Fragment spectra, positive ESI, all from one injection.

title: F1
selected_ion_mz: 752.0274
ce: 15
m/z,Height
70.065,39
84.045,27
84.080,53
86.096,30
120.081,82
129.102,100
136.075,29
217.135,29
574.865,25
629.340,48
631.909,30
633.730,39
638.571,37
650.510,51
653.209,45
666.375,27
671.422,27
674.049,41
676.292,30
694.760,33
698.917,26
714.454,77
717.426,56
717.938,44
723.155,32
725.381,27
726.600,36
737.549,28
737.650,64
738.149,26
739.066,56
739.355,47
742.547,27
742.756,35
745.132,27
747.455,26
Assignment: Unassigned. The spectrum may be mixed. Retention 7.7 min.

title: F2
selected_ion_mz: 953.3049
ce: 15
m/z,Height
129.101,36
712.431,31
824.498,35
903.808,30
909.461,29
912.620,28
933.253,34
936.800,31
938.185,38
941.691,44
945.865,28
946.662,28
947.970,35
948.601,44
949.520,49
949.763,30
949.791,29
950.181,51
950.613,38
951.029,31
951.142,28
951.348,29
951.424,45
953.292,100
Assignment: Likely multiply charged ion. This ion alone may not settle the call. (p = 0.90) The spectrum may be mixed. Retention 7.7 min.

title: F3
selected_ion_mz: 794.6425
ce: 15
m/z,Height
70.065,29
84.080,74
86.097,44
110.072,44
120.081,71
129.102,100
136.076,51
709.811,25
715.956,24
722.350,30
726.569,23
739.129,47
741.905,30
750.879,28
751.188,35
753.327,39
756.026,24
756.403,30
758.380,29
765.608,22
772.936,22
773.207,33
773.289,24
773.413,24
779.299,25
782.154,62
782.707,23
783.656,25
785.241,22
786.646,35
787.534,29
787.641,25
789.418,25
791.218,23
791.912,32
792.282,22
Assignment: No annotation. The spectrum may be mixed. Retention 7.9 min.

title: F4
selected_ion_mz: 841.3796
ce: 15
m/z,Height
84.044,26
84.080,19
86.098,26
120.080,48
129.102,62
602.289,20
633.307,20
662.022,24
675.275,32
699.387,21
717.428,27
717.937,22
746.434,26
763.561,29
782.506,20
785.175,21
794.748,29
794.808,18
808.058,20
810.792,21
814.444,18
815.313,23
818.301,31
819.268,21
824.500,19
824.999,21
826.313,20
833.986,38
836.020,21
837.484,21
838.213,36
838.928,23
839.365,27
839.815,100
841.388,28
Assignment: No annotation. The spectrum may be mixed. Retention 7.8 min.

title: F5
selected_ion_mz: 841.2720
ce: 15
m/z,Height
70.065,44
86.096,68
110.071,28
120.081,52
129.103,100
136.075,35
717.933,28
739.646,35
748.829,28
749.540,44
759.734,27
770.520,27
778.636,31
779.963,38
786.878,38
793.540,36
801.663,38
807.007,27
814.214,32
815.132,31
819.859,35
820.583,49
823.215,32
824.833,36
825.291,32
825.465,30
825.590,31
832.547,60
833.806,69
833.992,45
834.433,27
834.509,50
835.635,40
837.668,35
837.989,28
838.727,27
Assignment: No annotation. The spectrum may be mixed. Retention 8.0 min.

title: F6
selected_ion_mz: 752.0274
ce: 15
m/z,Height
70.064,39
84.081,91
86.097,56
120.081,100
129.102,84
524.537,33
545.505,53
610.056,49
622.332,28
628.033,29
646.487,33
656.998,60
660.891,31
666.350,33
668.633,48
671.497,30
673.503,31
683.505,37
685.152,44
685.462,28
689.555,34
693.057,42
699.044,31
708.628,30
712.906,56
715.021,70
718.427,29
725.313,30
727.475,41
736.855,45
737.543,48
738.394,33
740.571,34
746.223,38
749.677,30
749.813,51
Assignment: No annotation. The spectrum may be mixed. Retention 7.7 min.

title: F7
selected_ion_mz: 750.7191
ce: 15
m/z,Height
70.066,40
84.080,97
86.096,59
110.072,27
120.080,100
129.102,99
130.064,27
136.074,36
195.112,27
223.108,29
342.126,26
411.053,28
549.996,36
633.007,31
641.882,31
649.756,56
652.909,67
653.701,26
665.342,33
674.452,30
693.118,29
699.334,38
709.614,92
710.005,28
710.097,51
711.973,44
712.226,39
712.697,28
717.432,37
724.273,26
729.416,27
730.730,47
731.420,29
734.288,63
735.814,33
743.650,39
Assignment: Unknown. The spectrum may be mixed. Retention 7.9 min.

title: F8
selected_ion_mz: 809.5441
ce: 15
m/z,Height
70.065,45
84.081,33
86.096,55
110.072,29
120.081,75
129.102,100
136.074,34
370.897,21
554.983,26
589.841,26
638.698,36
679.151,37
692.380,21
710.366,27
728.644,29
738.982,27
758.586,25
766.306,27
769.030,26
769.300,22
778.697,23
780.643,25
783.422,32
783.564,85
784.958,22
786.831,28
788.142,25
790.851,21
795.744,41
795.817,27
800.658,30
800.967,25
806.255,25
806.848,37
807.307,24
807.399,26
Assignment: No annotation. The spectrum may be mixed. Retention 8.2 min.

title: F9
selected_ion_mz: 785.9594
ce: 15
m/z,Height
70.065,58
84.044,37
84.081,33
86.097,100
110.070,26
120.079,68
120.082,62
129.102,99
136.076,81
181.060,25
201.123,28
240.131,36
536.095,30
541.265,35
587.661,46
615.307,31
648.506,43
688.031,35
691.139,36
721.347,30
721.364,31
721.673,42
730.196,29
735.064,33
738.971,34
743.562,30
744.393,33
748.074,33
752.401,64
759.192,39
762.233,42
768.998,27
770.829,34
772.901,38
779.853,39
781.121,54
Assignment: Unassigned. The spectrum may be mixed. Retention 8.4 min.

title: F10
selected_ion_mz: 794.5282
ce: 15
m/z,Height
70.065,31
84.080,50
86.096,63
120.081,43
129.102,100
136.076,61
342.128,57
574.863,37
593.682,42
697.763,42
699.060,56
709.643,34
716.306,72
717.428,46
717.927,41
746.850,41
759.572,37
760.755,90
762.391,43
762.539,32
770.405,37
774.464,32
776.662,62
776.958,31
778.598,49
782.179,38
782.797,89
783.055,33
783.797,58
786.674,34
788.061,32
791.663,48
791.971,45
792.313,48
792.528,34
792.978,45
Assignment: Likely multiply charged ion. This ion alone may not settle the call. (p = 0.90) The spectrum may be mixed. Retention 7.7 min.

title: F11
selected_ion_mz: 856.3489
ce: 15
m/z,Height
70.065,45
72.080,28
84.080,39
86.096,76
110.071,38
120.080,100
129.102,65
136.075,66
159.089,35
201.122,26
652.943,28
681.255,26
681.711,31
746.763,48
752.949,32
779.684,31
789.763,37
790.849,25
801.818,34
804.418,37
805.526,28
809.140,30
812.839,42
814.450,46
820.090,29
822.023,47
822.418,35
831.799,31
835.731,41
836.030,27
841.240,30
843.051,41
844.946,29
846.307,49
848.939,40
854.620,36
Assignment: Unknown. The spectrum may be mixed. Retention 8.3 min.

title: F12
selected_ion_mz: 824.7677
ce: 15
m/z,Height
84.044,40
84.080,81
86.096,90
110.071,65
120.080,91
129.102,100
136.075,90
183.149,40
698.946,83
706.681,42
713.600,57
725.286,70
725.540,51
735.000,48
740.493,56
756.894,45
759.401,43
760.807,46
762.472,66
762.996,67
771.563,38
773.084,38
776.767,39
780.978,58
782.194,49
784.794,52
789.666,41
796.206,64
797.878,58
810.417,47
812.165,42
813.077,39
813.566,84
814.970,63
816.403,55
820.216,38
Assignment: Tentative composition C51H102NO6+. Much of the strong signal is not assigned to this ion. The spectrum may be mixed. Retention 8.4 min.

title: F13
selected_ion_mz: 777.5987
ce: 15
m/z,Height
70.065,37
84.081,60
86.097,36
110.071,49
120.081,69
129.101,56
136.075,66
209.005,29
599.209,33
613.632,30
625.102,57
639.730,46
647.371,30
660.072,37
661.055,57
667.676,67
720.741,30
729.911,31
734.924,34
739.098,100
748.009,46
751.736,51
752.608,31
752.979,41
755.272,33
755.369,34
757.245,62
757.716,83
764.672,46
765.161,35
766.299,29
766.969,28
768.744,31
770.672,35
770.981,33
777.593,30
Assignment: Unknown. The spectrum may be mixed. Retention 7.9 min.

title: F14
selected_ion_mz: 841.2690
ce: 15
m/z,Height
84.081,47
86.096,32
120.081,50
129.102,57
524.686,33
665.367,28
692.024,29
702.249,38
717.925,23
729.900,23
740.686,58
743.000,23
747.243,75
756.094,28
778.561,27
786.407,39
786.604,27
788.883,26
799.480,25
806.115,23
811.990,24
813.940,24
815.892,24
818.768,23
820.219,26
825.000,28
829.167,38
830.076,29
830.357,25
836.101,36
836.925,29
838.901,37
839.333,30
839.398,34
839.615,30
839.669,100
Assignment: Unassigned. The spectrum may be mixed. Retention 7.8 min.

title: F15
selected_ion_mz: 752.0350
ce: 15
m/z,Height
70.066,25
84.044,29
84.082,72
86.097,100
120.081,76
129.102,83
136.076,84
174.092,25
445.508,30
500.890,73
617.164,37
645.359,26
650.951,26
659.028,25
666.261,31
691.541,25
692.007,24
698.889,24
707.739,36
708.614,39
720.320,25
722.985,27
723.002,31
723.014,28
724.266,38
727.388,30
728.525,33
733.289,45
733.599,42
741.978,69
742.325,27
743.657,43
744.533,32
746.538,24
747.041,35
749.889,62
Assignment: Unassigned. The spectrum may be mixed. Retention 7.9 min.

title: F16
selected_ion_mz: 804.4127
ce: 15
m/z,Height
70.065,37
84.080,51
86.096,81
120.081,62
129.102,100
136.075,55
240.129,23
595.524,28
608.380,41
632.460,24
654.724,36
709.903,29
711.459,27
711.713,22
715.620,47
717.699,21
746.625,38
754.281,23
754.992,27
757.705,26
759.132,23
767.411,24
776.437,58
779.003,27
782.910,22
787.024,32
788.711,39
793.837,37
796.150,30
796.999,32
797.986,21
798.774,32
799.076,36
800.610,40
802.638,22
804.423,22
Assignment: No confident match or formula. The spectrum may be mixed. Retention 8.1 min.

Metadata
MS platform: Waters SYNAPT G2-S
